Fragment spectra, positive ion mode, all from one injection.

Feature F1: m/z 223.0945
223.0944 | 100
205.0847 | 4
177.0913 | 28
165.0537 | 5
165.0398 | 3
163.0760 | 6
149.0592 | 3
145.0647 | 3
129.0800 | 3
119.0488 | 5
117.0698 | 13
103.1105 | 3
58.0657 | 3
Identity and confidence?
Losses from the precursor: H2O to 205.0847. Small ions: 117.0698 C9H9+. No formula scored well. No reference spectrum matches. Observed at 1.7 min.

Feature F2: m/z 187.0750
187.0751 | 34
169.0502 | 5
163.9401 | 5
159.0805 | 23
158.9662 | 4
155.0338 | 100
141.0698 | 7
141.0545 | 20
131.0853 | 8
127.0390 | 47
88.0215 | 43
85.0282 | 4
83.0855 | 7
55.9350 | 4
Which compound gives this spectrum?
Losses from the precursor: CO to 159.0805. Ion formula probably C12H11O2+. This spectrum alone may not be enough to confirm it. Some main peaks are unassigned, so the spectrum may be mixed. Observed at 1.7 min.

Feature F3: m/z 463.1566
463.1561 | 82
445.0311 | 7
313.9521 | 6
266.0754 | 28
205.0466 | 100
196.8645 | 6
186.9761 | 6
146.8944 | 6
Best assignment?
Ion formula probably C21H28NaO10+. Observed at 1.8 min.

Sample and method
Instrument: Q Exactive
Preparation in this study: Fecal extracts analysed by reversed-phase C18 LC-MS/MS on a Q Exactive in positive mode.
Sample: run type: medium control
Title: ONR Primary - Rat - fecal
